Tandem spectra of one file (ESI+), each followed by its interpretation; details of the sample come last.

{"spectrum": "S1", "precursor": 647.4500, "charge": "1+", "peak_list": [[137.0599,9,"C8H9O2+"],[164.9203,10],[165.0545,11,"C9H9O3+"],[193.0489,51,"C10H9O4+"],[211.0607,127,"C10H11O5+"],[303.1546,21],[311.0739,15,"C12H16NaO8+"],[363.1804,39],[423.1988,79,"C20H32NaO8+"],[474.2951,13],[475.3051,63,"C26H44NaO6+ (C10H20O2 lost)"],[535.3240,157,"C28H48NaO8+ (C8H16 lost)"],[587.4315,71],[647.4506,999,"C36H64NaO8+ precursor"]]}
Annotation: C36H64NaO8+; most likely C36H64O8 as [M+Na]+. No structure assigned. Class: Carboxylic acids and derivatives. tR 6.6 min.

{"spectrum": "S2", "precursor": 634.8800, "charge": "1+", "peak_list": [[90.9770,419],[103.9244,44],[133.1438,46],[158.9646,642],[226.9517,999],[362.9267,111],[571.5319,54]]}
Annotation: Reads as inorganic or metal-containing ion. tR 6.6 min.

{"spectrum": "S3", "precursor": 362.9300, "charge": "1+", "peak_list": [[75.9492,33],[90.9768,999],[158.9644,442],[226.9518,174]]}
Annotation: Likely salt cluster ion: C2H9O10SNa6+. tR 6.6 min.

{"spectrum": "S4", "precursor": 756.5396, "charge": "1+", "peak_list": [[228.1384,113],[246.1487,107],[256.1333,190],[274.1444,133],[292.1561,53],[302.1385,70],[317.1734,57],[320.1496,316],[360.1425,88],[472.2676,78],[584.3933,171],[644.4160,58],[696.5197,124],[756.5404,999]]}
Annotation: Losses from the precursor: C2H4O2 to 696.5197. Ranked ion formulas (unconfirmed): C38H79NO11P+ (score 0.20, explains 98%). tR 6.7 min.

{"spectrum": "S5", "precursor": 684.5405, "charge": "1+", "peak_list": [[87.0951,29],[130.0948,25],[179.0706,112,"C10H11O3+"],[184.9816,27],[197.0810,58,"C10H13O4+"],[207.0658,129,"C11H11O4+"],[225.0763,999,"C11H13O5+"],[243.0868,146,"C11H15O6+"],[281.2507,29]]}
Annotation: C39H74NO8+; most likely C39H70O8 as [M+NH4]+. No structure assigned. tR 6.7 min.

{"spectrum": "S6", "precursor": 941.7000, "charge": "1+", "peak_list": [[79.0543,12,"C6H7+"],[81.0702,13,"C6H9+"],[91.0546,10],[93.0701,12,"C7H9+"],[95.0860,15,"C7H11+"],[107.0853,13,"C8H11+"],[147.8079,11],[311.1751,10],[335.2188,267,"C18H32NaO4+"],[335.2559,13,"C19H36NaO3+"],[432.2279,12],[629.4781,163],[685.4672,84,"C39H66NaO8+"],[941.7068,999,"C55H98NaO10+ precursor"]]}
Annotation: Ion formula probably C55H98NaO10+. tR 6.7 min.

{"spectrum": "S7", "precursor": 1194.8213, "charge": "1+", "peak_list": [[83.0492,78,"C5H7O+"],[107.0495,120,"C7H7O+ hydroxybenzyl"],[163.1118,308,"C11H15O+"],[205.1232,67,"C13H17O2+"],[219.1746,999,"C15H23O+ (piece *Cc1cc(C(C)(C)C)c(O)c(C(C)(C)C)c1)"],[219.1950,86,"C12H27O3+"],[259.1700,501,"C17H23O2+"],[260.1727,238],[563.2278,626],[619.2881,391],[670.6138,70],[675.3554,107,"C40H51O9+"],[729.2922,87,"C41H45O12+"],[731.4122,292]]}
Annotation: Likely Antioxidant 1010, CC(C)(C)c1cc(CCC(=O)OCC(COC(=O)CCc2cc(C(C)(C)C)c(O)c(C(C)(C)C)c2)(COC(=O)CCc2cc(C(C)(C)C)c(O)c(C(C)(C)C)c2)COC(=O)CCc2cc(C(C)(C)C)c(O)c(C(C)(C)C)c2)cc(C(C)(C)C)c1O (C73H108O12, [M+NH4]+). This ion alone may not settle the call. tR 6.7 min.

{"spectrum": "S8", "precursor": 1194.8153, "charge": "1+", "peak_list": [[107.0491,103,"C7H7O+ hydroxybenzyl"],[163.1121,91,"C11H15O+"],[203.1067,174,"C13H15O2+"],[204.1100,47],[219.1741,475,"C15H23O+ (piece *Cc1cc(C(C)(C)C)c(O)c(C(C)(C)C)c1)"],[259.1694,999,"C17H23O2+"],[260.1725,419],[551.8434,57],[563.2275,399],[619.2897,198],[675.3495,54],[731.4140,191,"C44H59O9+"],[1065.0176,52],[1173.0472,53]]}
Annotation: Likely Antioxidant 1010, CC(C)(C)c1cc(CCC(=O)OCC(COC(=O)CCc2cc(C(C)(C)C)c(O)c(C(C)(C)C)c2)(COC(=O)CCc2cc(C(C)(C)C)c(O)c(C(C)(C)C)c2)COC(=O)CCc2cc(C(C)(C)C)c(O)c(C(C)(C)C)c2)cc(C(C)(C)C)c1O (C73H108O12, [M+NH4]+). This ion alone may not settle the call. tR 6.8 min.

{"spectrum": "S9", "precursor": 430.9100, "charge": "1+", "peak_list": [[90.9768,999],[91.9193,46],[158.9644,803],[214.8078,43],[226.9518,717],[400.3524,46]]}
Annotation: Reads as inorganic or metal-containing ion. tR 6.8 min.

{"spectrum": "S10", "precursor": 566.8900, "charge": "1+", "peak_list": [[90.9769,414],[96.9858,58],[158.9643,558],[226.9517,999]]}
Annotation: Reads as inorganic or metal-containing ion. tR 6.8 min.

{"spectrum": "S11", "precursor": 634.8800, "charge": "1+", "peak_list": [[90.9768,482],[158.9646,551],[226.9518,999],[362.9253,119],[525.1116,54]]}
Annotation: Reads as inorganic or metal-containing ion. tR 6.8 min.

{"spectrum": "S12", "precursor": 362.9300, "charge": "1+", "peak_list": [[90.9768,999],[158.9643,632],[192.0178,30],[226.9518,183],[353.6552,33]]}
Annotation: Likely salt cluster ion: C2H9O10SNa6+. tR 6.8 min.

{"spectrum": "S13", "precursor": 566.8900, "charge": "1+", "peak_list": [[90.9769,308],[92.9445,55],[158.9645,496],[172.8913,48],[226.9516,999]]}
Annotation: Reads as inorganic or metal-containing ion. tR 6.8 min.

{"spectrum": "S14", "precursor": 941.7059, "charge": "1+", "peak_list": [[79.0437,29],[85.0601,29],[91.9244,33],[93.0691,33,"C7H9+"],[126.8474,31],[155.1449,32],[330.2593,35],[335.2199,408,"C18H32NaO4+"],[526.0815,35],[629.4780,256],[685.4655,137,"C39H66NaO8+"],[920.6624,43],[941.7101,999,"C55H98NaO10+ precursor"]]}
Annotation: C55H98NaO10+; most likely C55H98O10 as [M+Na]+. No structure assigned. Class: Glycerolipids. A better scan would help confirm this. tR 6.9 min.

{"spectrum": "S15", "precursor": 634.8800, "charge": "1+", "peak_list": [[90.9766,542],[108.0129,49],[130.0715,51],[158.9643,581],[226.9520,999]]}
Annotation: Reads as inorganic or metal-containing ion. tR 6.9 min.

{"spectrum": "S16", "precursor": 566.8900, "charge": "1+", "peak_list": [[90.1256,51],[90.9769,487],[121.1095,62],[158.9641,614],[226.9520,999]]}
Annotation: Reads as inorganic or metal-containing ion. tR 6.9 min.

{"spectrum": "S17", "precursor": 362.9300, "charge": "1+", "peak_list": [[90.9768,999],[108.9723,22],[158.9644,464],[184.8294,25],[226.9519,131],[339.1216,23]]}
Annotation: Likely salt cluster ion: C2H9O10SNa6+. tR 6.9 min.

{"spectrum": "S18", "precursor": 941.7053, "charge": "1+", "peak_list": [[95.0858,25,"C7H11+"],[120.0372,17],[130.8862,19],[177.8107,20],[335.2195,300,"C18H32NaO4+"],[370.9216,18],[629.4772,202],[685.4659,110,"C39H66NaO8+"],[733.4755,21],[941.7063,999,"C55H98NaO10+ precursor"]]}
Annotation: C55H98NaO10+; most likely C55H98O10 as [M+Na]+. No structure assigned. Class: Glycerolipids. tR 6.9 min.

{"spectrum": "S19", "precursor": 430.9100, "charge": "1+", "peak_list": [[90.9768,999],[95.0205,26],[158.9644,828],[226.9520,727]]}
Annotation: Reads as inorganic or metal-containing ion. tR 6.9 min.

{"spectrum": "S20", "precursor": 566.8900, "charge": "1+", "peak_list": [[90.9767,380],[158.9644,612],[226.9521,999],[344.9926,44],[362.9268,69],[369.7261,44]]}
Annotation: Reads as inorganic or metal-containing ion. tR 7.0 min.

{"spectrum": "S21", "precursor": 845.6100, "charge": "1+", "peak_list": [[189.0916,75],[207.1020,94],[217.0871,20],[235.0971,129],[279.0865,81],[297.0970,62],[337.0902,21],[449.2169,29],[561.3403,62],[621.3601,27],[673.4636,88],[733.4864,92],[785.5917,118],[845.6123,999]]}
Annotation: Losses from the precursor: C2H4O2 to 785.5917. tR 7.0 min.

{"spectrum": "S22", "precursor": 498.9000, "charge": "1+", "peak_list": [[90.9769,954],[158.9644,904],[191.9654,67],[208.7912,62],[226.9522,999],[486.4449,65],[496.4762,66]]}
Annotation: Likely salt cluster ion: C7H3O10F6Na6+. tR 7.1 min.

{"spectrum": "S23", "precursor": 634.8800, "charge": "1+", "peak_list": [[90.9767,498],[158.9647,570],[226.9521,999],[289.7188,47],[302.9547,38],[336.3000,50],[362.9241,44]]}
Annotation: Reads as inorganic or metal-containing ion. tR 7.1 min.

{"spectrum": "S24", "precursor": 686.4749, "charge": "1+", "peak_list": [[81.0706,56,"C6H9+"],[83.0858,56,"C6H11+"],[95.0856,91,"C7H11+"],[109.1013,72,"C8H13+"],[120.9662,999],[164.0085,958,"C2H8NNaO4P+"],[385.1904,52],[419.2310,48],[482.2664,50],[523.4744,380,"C33H63O4+ (C2H7NNaO4P lost)"],[545.4570,393],[609.9116,49],[643.4332,260,"C33H65NaO8P+ (C2H5N lost)"],[686.4698,346,"C35H70NNaO8P+ precursor"]]}
Annotation: Composition C35H70NNaO8P+; not identified further. Class: Glycerophospholipids. tR 7.1 min.

{"spectrum": "S25", "precursor": 941.7030, "charge": "1+", "peak_list": [[81.0701,17,"C6H9+"],[95.0858,21,"C7H11+"],[277.1884,17],[335.2205,188],[374.1626,17],[432.8816,19],[629.4756,175],[685.4670,146,"C39H66NaO8+"],[807.1240,18],[883.0062,20],[941.7047,999,"C55H98NaO10+ precursor"]]}
Annotation: C55H98NaO10+; most likely C55H98O10 as [M+Na]+. No structure assigned. Class: Glycerolipids. tR 7.1 min.

{"spectrum": "S26", "precursor": 537.5400, "charge": "1+", "peak_list": [[281.2950,267,"C18H37N2+"],[282.2791,999,"C18H36NO+"],[299.3054,229,"C18H39N2O+"],[537.5467,54]]}
Annotation: Likely N-[2-(hexadecanoylamino)ethyl]hexadecanamide, CCCCCCCCCCCCCCCC(=O)NCCNC(=O)CCCCCCCCCCCCCCC or a close isomer (C34H68N2O2, [M+H]+). Class: Fatty Acyls. tR 7.1 min.
Chance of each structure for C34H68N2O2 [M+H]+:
- N-[2-(hexadecanoylamino)ethyl]hexadecanamide, CCCCCCCCCCCCCCCC(=O)NCCNC(=O)CCCCCCCCCCCCCCC 0.73
- 2-hexyl-N-[2-(2-hexyldecanoylamino)ethyl]decanamide, CCCCCCCCC(CCCCCC)C(=O)NCCNC(=O)C(CCCCCC)CCCCCCCC 0.04
- none of these 0.23

{"spectrum": "S27", "precursor": 537.5400, "charge": "1+", "peak_list": [[281.2950,306,"C18H37N2+"],[282.2791,999,"C18H36NO+"],[299.3051,202,"C18H39N2O+"],[537.5359,42,"C34H69N2O2+ precursor"]]}
Annotation: Likely N-[2-(hexadecanoylamino)ethyl]hexadecanamide, CCCCCCCCCCCCCCCC(=O)NCCNC(=O)CCCCCCCCCCCCCCC or a close isomer (C34H68N2O2, [M+H]+). Class: Fatty Acyls. tR 7.1 min.
Chance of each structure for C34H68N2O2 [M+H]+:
- N-[2-(hexadecanoylamino)ethyl]hexadecanamide, CCCCCCCCCCCCCCCC(=O)NCCNC(=O)CCCCCCCCCCCCCCC 0.73
- 2-hexyl-N-[2-(2-hexyldecanoylamino)ethyl]decanamide, CCCCCCCCC(CCCCCC)C(=O)NCCNC(=O)C(CCCCCC)CCCCCCCC 0.04
- none of these 0.23

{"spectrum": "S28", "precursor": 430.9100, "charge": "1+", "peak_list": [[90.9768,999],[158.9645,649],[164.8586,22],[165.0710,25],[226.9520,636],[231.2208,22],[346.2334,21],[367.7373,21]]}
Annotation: Reads as inorganic or metal-containing ion. tR 7.1 min.

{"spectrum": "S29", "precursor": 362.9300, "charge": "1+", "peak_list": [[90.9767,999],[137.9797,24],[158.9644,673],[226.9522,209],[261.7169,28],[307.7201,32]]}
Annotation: Likely salt cluster ion: C2H9O10SNa6+. tR 7.1 min.

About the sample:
Sample origin: Bacillus subtilis
Instrument: Q Exactive
Medium: LB
Study: Bacilus subtilis fungus interaction II
